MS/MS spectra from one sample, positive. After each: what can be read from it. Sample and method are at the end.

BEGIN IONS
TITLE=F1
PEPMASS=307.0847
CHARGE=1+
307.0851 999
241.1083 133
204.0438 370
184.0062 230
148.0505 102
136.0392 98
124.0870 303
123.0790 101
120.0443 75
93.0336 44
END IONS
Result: [M+H]+ of C13H14N4O3S, probably Cc1cc(C)nc(NS(=O)(=O)c2ccc(NC=O)cc2)n1. Class: Benzene and substituted derivatives. tR 2.0 min.
Assigned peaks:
- m/z 93.0336 C6H5O+
- m/z 120.0443 C7H6NO+ from *c1ccc(NC=O)cc1
- m/z 123.0790 C6H9N3+•
- m/z 124.0870 C6H10N3+ from *Nc1nc(C)cc(C)n1
- m/z 136.0392 C7H6NO2+
- m/z 148.0505 C7H6N3O+
- m/z 184.0062 C7H6NO3S+ from *S(=O)(=O)c1ccc(NC=O)cc1
- m/z 204.0438 C6H10N3O3S+
- m/z 241.1083 C13H13N4O+ (H2O2S lost)
- m/z 307.0851 C13H15N4O3S+ precursor
Candidates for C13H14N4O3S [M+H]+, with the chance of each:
- Cc1cc(C)nc(NS(=O)(=O)c2ccc(NC=O)cc2)n1, p=0.73
- other, p=0.27

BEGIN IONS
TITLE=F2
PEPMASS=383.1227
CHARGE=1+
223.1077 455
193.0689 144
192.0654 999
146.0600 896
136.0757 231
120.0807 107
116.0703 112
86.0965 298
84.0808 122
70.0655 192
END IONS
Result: C20H19N2O6+; most likely C10H9NO3 as [2M+H]+. No structure assigned. This ion alone may not settle the call. tR 2.0 min.
Assigned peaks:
- m/z 70.0655 C4H8N+
- m/z 84.0808 C5H10N+
- m/z 116.0703 C5H10NO2+
- m/z 120.0807 C8H10N+
- m/z 136.0757 C8H10NO+
- m/z 146.0600 C9H8NO+
- m/z 192.0654 C10H10NO3+

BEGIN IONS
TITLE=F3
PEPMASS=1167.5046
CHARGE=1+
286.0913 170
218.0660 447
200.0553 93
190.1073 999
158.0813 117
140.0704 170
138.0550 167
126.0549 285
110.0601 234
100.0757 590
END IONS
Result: Fragments with one fitting formula: 158.0813 C7H12NO3+, 138.0550 C7H8NO2+, 110.0601 C6H8NO+. tR 2.0 min.

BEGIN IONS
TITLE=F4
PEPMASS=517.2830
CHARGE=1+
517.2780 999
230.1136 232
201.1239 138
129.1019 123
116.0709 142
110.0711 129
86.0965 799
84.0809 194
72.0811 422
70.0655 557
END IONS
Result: Fragments with one fitting formula: 116.0709 C5H10NO2+, 110.0711 C5H8N3+, 86.0965 C5H12N+, 84.0809 C5H10N+, 72.0811 C4H10N+, 70.0655 C4H8N+. Commonly read as 110.0711 (histidine immonium), 86.0965 (leucine or isoleucine immonium), 84.0809 (lysine or pipecolate immonium), though other structures fit. tR 2.0 min.

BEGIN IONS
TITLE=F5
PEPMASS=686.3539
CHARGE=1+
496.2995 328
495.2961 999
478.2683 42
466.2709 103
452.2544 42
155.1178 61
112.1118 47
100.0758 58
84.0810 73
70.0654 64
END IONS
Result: Fragments with one fitting formula: 100.0758 C5H10NO+, 84.0810 C5H10N+, 70.0654 C4H8N+. tR 2.0 min.

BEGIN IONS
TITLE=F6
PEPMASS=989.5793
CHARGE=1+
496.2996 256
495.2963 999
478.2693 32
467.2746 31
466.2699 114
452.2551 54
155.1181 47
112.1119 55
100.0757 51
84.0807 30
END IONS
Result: Ion formula probably C56H77N8O8+. tR 2.0 min.
Assigned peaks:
- m/z 100.0757 C5H10NO+
- m/z 112.1119 C7H14N+
- m/z 155.1181 C8H15N2O+

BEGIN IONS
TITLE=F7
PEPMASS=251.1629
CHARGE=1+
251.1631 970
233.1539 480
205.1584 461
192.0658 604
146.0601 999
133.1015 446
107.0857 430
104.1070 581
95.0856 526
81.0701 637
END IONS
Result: Mass differences fit CH2O2 to 205.1584. Fragments with one fitting formula: 133.1015 C10H13+, 107.0857 C8H11+, 104.1070 C5H14NO+, 95.0856 C7H11+, 81.0701 C6H9+. Commonly read as 104.1070 (choline), though other structures fit. tR 2.0 min.

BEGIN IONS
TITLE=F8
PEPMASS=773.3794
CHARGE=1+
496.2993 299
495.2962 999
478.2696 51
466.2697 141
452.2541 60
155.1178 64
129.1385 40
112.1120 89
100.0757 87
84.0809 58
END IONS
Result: Fragments with one fitting formula: 112.1120 C7H14N+, 84.0809 C5H10N+. tR 2.0 min.

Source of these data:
Organism: Mus musculus
MS platform: Q Exactive
Material: feces
Method: C18 UHPLC, Q Exactive, positive mode
Strain: C57BL/6N
Project: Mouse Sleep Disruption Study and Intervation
Tags: Sleep Disruption
